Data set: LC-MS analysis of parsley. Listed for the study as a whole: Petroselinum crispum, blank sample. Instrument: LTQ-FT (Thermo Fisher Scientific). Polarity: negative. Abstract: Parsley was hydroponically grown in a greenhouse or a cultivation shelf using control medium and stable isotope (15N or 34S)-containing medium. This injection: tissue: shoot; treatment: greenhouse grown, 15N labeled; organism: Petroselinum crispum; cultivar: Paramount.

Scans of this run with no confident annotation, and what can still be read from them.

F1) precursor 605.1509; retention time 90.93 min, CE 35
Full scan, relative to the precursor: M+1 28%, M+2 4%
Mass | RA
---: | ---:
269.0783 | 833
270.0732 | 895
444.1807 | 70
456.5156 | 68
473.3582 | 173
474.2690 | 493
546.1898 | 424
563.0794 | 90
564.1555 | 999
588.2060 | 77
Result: Ion formula probably C28H29O15-. This scan alone may not settle the call. Some main peaks are unassigned, so the spectrum may be mixed.

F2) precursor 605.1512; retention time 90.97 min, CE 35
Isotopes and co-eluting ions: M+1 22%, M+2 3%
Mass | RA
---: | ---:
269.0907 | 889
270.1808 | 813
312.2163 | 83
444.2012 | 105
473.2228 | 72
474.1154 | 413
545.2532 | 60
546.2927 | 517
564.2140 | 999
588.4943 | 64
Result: Ion formula probably C28H29O15-. This scan alone may not settle the call. Some main peaks are unassigned, so the spectrum may be mixed.

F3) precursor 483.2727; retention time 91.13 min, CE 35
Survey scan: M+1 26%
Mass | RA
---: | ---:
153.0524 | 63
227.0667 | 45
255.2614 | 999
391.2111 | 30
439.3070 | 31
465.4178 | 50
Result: Ion formula probably C22H44O9P-. This scan alone may not settle the call. Some main peaks are unassigned, so the spectrum may be mixed.

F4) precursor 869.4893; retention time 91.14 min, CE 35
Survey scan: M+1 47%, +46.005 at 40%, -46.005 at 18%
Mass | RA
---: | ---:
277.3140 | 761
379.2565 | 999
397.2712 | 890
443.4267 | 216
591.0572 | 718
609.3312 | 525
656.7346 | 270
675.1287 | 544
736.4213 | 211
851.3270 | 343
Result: Ion formula probably C45H73O16-. This scan alone may not settle the call. Some main peaks are unassigned, so the spectrum may be mixed.

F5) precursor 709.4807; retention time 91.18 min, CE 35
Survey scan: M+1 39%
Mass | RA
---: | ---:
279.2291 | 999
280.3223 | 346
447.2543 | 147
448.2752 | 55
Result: Ion formula probably C40H70O8P-. This scan alone may not settle the call. Some main peaks are unassigned, so the spectrum may be mixed.

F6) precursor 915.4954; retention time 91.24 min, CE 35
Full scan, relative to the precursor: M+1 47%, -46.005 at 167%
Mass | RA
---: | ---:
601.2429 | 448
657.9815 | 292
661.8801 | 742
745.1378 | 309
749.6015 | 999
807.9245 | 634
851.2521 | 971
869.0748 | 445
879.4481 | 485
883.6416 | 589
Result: Ion formula probably C46H75O18-. Another ion of the same compound would help confirm this. Some main peaks are unassigned, so the spectrum may be mixed.

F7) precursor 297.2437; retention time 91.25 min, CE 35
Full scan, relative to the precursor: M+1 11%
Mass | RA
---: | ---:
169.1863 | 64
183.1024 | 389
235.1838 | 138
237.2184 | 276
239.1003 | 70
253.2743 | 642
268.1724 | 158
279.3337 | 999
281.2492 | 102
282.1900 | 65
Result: Ion formula probably C18H33O3-. Some main peaks are unassigned, so the spectrum may be mixed.

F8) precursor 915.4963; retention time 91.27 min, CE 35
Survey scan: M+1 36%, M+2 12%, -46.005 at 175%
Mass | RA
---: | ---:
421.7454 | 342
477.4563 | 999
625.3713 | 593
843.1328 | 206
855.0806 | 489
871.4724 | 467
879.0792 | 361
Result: Ion formula probably C46H75O18-. Another ion of the same compound would help confirm this. Some main peaks are unassigned, so the spectrum may be mixed.

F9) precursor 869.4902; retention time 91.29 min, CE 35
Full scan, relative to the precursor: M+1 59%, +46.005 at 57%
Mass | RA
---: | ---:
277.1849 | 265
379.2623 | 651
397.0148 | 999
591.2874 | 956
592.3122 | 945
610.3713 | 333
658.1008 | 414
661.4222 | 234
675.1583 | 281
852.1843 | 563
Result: Ion formula probably C45H73O16-. This scan alone may not settle the call.

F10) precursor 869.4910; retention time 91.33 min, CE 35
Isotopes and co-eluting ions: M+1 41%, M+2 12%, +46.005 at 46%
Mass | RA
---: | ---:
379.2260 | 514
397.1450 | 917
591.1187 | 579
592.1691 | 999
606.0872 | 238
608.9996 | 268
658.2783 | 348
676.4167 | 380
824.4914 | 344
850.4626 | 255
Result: Ion formula probably C45H73O16-. This scan alone may not settle the call. Some main peaks are unassigned, so the spectrum may be mixed.

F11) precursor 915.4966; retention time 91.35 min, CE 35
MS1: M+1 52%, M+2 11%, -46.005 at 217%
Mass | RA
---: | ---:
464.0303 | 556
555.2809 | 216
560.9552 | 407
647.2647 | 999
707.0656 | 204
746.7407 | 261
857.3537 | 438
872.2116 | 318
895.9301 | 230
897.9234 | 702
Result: Ion formula probably C46H75O18-. Another ion of the same compound would help confirm this. Some main peaks are unassigned, so the spectrum may be mixed.

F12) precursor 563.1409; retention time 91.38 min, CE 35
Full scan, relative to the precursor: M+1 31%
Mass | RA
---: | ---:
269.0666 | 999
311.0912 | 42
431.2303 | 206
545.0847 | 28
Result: Ion formula probably C26H27O14-. (p = 0.68).
Possible structures for C26H28O14 [M-H]- (probability): Apiin, O=c1cc(-c2ccc(O)cc2)oc2cc(OC3OC(CO)C(O)C(O)C3OC3OCC(O)(CO)C3O)cc(O)c12, p=0.07; Schaftoside, O=c1cc(-c2ccc(O)cc2)oc2c(C3OCC(O)C(O)C3O)c(O)c(C3OC(CO)C(O)C(O)C3O)c(O)c12, p=0.03; other, p=0.90
Fragment ions: 311.0912: C18H15O5-; 269.0666: C12H13O7-

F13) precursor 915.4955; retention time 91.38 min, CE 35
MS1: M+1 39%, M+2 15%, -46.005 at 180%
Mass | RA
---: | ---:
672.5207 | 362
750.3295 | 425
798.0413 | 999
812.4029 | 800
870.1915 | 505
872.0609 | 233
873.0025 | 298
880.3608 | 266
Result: Ion formula probably C46H75O18-. Another ion of the same compound would help confirm this. Some main peaks are unassigned, so the spectrum may be mixed.

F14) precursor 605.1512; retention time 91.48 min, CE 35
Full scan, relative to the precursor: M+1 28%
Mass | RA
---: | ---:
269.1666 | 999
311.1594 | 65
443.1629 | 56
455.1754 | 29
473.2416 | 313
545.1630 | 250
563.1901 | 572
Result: Ion formula probably C28H29O15-. This scan alone may not settle the call. Some main peaks are unassigned, so the spectrum may be mixed.

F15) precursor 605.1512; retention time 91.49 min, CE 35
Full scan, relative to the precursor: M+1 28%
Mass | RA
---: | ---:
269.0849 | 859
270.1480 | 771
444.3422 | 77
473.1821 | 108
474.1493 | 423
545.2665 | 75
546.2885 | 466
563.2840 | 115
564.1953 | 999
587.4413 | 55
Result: Ion formula probably C28H29O15-. Some main peaks are unassigned, so the spectrum may be mixed.

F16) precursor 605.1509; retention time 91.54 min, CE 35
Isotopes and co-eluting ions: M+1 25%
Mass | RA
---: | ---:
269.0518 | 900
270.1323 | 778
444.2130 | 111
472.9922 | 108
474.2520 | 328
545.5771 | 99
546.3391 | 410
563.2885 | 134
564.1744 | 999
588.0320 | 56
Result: Ion formula probably C28H29O15-. Some main peaks are unassigned, so the spectrum may be mixed.

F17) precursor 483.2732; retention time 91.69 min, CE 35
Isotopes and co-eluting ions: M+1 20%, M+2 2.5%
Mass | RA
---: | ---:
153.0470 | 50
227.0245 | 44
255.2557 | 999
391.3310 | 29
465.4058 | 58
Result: Tentative formulas, best first: C23H40N4O5P- 0.44.

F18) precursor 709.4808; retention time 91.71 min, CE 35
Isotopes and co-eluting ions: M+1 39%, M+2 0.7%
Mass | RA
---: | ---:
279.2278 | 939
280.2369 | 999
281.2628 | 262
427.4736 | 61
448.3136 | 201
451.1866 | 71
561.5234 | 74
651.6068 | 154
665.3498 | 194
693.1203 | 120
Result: Ion formula probably C40H70O8P-. Some main peaks are unassigned, so the spectrum may be mixed.

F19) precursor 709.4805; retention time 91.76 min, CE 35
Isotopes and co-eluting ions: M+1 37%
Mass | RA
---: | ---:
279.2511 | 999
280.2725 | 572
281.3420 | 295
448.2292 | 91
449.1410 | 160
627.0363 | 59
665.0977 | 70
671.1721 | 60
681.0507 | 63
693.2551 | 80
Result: Ion formula probably C40H70O8P-. This scan alone may not settle the call. Some main peaks are unassigned, so the spectrum may be mixed.

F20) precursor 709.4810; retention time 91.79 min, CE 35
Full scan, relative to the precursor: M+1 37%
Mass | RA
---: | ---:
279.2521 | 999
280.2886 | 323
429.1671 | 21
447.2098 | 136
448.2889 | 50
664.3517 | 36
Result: Ion formula probably C40H70O8P-. This scan alone may not settle the call. Some main peaks are unassigned, so the spectrum may be mixed.

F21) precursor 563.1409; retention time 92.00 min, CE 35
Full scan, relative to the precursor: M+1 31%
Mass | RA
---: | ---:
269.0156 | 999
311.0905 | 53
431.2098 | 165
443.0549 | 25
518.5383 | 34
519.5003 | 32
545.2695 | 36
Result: Likely formula C26H28O14 ([M-H]-, ion C26H27O14-). This scan alone may not settle the call. (p = 0.90).
Possible structures for C26H28O14 [M-H]- (probability): Apiin, O=c1cc(-c2ccc(O)cc2)oc2cc(OC3OC(CO)C(O)C(O)C3OC3OCC(O)(CO)C3O)cc(O)c12, p=0.29; 7-O-[beta-arabinopyranosyl-(1->6)-glucosyl]apigenin, O=c1cc(-c2ccc(O)cc2)oc2cc(OC3OC(COC4OCC(O)C(O)C4O)C(O)C(O)C3O)cc(O)c12, p=0.04; Ambocin, O=c1c(-c2ccc(O)cc2)coc2cc(OC3OC(COC4OCC(O)(CO)C4O)C(O)C(O)C3O)cc(O)c12, p=0.03; O=c1cc(-c2ccc(O)cc2)oc2cc(OC3OC(CO)C(OC4OCC(O)(CO)C4O)C(O)C3O)cc(O)c12, p=0.03; O=c1cc(-c2ccc(O)cc2)oc2cc(OC3OC(CO)C(O)C(O)C3OC3OCC(O)C(O)C3O)cc(O)c12, p=0.03; other, p=0.58
Fragment ions: 269.0156: C7H9O11-

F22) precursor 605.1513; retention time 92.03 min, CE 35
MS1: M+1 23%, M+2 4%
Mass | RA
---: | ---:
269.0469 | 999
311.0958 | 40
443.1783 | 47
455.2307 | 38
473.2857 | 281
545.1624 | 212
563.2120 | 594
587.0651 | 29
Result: Ion formula probably C28H29O15-. This scan alone may not settle the call.

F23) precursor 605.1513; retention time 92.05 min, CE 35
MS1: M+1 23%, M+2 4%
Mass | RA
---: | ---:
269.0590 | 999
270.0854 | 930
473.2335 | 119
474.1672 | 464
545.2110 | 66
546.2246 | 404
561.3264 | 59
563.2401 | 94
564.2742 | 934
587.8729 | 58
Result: Ion formula probably C28H29O15-. This scan alone may not settle the call. Some main peaks are unassigned, so the spectrum may be mixed.

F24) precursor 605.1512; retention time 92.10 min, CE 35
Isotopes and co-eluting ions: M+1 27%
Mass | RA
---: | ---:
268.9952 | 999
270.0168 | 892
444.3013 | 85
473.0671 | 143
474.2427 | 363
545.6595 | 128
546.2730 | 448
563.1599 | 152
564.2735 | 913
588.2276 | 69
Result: Ion formula probably C28H29O15-. Some main peaks are unassigned, so the spectrum may be mixed.

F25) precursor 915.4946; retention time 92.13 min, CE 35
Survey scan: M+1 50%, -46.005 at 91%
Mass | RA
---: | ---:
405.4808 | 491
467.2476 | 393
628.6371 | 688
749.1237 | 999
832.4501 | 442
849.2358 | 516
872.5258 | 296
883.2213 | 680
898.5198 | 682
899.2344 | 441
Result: Ion formula probably C46H75O18-. Some main peaks are unassigned, so the spectrum may be mixed.

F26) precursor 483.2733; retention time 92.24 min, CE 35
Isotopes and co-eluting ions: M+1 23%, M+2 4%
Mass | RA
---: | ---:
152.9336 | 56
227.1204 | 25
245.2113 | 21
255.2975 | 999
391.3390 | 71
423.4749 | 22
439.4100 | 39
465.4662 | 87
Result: Ion formula probably C22H44O9P-. This scan alone may not settle the call. Some main peaks are unassigned, so the spectrum may be mixed.

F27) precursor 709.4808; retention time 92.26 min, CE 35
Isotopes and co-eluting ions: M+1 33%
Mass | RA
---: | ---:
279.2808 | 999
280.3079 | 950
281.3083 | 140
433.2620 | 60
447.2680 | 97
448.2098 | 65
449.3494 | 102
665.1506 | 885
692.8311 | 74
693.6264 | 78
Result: Ion formula probably C40H70O8P-. This scan alone may not settle the call. Some main peaks are unassigned, so the spectrum may be mixed.

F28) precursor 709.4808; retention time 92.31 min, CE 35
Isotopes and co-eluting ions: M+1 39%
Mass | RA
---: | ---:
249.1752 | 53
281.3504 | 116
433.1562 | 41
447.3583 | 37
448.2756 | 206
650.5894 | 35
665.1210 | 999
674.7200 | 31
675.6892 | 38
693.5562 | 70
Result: Ion formula probably C40H70O8P-. This scan alone may not settle the call. Some main peaks are unassigned, so the spectrum may be mixed.

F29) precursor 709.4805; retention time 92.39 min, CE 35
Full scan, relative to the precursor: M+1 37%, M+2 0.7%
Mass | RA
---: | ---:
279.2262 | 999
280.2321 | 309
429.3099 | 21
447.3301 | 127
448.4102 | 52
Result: Ion formula probably C40H70O8P-. This scan alone may not settle the call.

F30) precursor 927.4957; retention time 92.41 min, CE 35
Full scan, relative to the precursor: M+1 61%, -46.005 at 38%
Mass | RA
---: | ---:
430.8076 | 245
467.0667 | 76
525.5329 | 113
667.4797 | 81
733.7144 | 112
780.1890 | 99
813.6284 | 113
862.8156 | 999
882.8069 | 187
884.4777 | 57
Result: Ion formula probably C47H75O18-. This scan alone may not settle the call. Some main peaks are unassigned, so the spectrum may be mixed.

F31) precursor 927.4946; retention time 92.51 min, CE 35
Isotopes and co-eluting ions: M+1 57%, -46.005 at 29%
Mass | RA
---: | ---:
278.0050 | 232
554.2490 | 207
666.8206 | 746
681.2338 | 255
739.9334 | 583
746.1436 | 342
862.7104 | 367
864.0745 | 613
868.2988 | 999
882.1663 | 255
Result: Ion formula probably C47H75O18-. This scan alone may not settle the call. Some main peaks are unassigned, so the spectrum may be mixed.

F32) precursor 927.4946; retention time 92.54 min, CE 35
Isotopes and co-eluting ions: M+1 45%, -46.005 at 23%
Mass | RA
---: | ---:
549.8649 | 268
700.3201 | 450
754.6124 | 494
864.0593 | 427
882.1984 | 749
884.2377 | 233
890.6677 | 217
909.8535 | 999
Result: Ion formula probably C47H75O18-. This scan alone may not settle the call. Some main peaks are unassigned, so the spectrum may be mixed.

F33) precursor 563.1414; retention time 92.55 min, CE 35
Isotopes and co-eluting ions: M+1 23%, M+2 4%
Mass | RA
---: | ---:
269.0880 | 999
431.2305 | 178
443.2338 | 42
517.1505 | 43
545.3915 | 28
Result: Ion formula probably C26H27O14-. This scan alone may not settle the call. (p = 0.88).
Fragment ions: 269.0880: C9H17O9-

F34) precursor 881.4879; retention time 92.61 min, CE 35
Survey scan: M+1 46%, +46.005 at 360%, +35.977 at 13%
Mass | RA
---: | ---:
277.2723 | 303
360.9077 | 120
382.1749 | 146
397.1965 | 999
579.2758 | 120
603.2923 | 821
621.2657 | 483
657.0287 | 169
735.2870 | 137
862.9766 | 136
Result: Ion formula probably C46H73O16-. Another ion of the same compound would help confirm this.
